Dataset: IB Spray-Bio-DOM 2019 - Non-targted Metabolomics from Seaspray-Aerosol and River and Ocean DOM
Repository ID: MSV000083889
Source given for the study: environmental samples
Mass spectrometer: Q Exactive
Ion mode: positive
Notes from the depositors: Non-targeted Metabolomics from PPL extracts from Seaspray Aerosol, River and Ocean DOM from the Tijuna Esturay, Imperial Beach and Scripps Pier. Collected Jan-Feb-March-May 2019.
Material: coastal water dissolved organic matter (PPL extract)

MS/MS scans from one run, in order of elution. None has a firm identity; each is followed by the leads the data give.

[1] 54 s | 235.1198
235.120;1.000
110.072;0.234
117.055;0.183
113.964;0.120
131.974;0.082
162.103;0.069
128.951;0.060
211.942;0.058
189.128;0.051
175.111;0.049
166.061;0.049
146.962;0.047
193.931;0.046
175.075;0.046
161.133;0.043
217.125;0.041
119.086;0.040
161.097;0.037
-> Ion formula probably C11H15N4O2+. This spectrum alone may not be enough to confirm it.

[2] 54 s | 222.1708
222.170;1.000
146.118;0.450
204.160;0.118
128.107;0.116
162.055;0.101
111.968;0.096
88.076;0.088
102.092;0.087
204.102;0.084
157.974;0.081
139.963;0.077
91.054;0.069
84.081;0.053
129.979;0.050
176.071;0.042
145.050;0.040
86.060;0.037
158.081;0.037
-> Ion formula probably C10H24NO4+. This spectrum alone may not be enough to confirm it.
Peak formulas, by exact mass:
m/z 222.170 precursor
m/z 204.160 C10H22NO3+ (H2O lost)
m/z 146.118 C7H16NO2+ (C3H8O2 lost)
m/z 128.107 C7H14NO+ (C3H10O3 lost)
m/z 102.092 C5H12NO+
m/z 91.054 C7H7+
m/z 88.076 C4H10NO+
m/z 86.060 C4H8NO+
m/z 84.081 C5H10N+

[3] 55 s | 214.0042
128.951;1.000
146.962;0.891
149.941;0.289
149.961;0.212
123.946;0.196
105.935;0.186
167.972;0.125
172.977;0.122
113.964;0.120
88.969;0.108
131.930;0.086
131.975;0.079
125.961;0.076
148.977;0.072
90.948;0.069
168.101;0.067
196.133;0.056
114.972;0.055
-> Likely inorganic or metal-containing ion.

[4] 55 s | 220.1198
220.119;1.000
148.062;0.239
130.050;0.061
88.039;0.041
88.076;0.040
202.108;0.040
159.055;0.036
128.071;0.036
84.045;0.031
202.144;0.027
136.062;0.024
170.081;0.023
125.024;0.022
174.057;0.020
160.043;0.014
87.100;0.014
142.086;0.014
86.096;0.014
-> Tentatively Zeatin, CC(=CCNc1nc[nH]c2ncnc1-2)CO or a related isomer (C10H13N5O, [M+H]+).
Structure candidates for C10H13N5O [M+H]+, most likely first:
Zeatin, CC(=CCNc1nc[nH]c2ncnc1-2)CO: 25%
other: 75%
Peak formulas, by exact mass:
m/z 220.119 precursor
m/z 202.108 C10H12N5+ (H2O lost)
m/z 159.055 C9H7N2O+ (CH7N3 lost)
m/z 148.062 C6H6N5+ (C4H8O lost)
m/z 136.062 C5H6N5+ (C5H8O lost)
m/z 88.076 C4H10NO+
m/z 84.045 C4H6NO+

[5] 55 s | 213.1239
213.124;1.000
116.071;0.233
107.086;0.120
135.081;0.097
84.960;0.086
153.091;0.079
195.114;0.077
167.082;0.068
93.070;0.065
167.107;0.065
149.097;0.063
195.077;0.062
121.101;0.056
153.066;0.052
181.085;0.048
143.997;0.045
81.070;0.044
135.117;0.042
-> Ion formula probably C10H17N2O3+. This scan alone may not settle the call.
Peak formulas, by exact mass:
m/z 213.124 precursor
m/z 195.114 C10H15N2O2+ (H2O lost)
m/z 167.082 C8H11N2O2+ (C2H6O lost)
m/z 153.091 C9H13O2+ (CH4N2O lost)
m/z 153.066 C7H9N2O2+ (C3H8O lost)
m/z 135.081 C9H11O+ (CH6N2O2 lost)
m/z 121.101 C9H13+ (CH4N2O3 lost)
m/z 116.071 C5H10NO2+ (C5H7NO lost)
m/z 107.086 C8H11+
m/z 93.070 C7H9+
m/z 81.070 C6H9+

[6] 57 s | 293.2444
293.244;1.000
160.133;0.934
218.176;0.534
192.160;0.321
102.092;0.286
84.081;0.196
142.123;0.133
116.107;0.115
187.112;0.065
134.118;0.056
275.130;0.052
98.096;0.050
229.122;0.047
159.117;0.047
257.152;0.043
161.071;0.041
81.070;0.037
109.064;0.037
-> [M+H]+ of C14H32N2O4, probably Edetol, CC(O)CN(CCN(CC(C)O)CC(C)O)CC(C)O. Class: Organonitrogen compounds.
Structure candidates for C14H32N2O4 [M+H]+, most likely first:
Edetol, CC(O)CN(CCN(CC(C)O)CC(C)O)CC(C)O: 70%
CCC(O)N(CCN(C(O)CC)C(O)CC)C(O)CC: 4%
other: 26%
Peak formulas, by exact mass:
m/z 293.244 precursor
m/z 218.176 C11H24NO3+ (C3H9NO lost)
m/z 192.160 C9H22NO3+
m/z 160.133 C8H18NO2+ from *CCN(CC(C)O)CC(C)O
m/z 159.117 C12H15+
m/z 142.123 C8H16NO+
m/z 134.118 C6H16NO2+ from *N(CC(C)O)CC(C)O
m/z 116.107 C6H14NO+
m/z 109.064 C7H9O+
m/z 102.092 C5H12NO+
m/z 98.096 C6H12N+
m/z 84.081 C5H10N+
m/z 81.070 C6H9+

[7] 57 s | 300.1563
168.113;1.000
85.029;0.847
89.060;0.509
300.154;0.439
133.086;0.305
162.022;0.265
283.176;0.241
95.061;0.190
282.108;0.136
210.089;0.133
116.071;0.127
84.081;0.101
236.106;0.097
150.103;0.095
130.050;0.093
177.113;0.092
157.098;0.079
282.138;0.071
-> Ranked ion formulas (unconfirmed): C13H22N3O5+ (score 0.53, explains 74%). Top candidate: [M+H]+ of C13H21N3O5. Under C13H22N3O5+: main product ions: 177.113 C8H17O4+, 168.113 C8H14N3O+, 157.098 C7H13N2O2+, 150.103 C8H12N3+, 130.050 C5H8NO3+, 116.071 C5H10NO2+, 95.061 C5H7N2+, 89.060 C4H9O2+, 85.029 C4H5O2+, 84.081 C5H10N+. Neutral losses: C5H8O4 to 168.113.

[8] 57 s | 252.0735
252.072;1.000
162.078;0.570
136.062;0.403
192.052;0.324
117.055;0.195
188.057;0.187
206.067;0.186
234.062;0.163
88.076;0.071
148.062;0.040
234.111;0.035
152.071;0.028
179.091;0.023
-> [M+H]+ of C9H9N5O4, probably 2-(9H-purin-6-ylamino)butanedioic acid, O=C(O)CC(Nc1ncnc2[nH]cnc12)C(=O)O. Class: Carboxylic acids and derivatives.
Structure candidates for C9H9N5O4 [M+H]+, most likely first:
2-(9H-purin-6-ylamino)butanedioic acid, O=C(O)CC(Nc1ncnc2[nH]cnc12)C(=O)O: 72%
other: 28%
Peak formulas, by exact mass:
m/z 252.072 precursor
m/z 234.062 C9H8N5O3+ (H2O lost)
m/z 206.067 C8H8N5O2+ (CH2O2 lost)
m/z 192.052 C7H6N5O2+ from *C(Nc1ncnc2[nH]cnc12)C(=O)O
m/z 188.057 C8H6N5O+ (CH2O2 + H2O lost)
m/z 162.078 C7H8N5+ (C2H2O4 lost)
m/z 136.062 C5H6N5+ protonated adenine
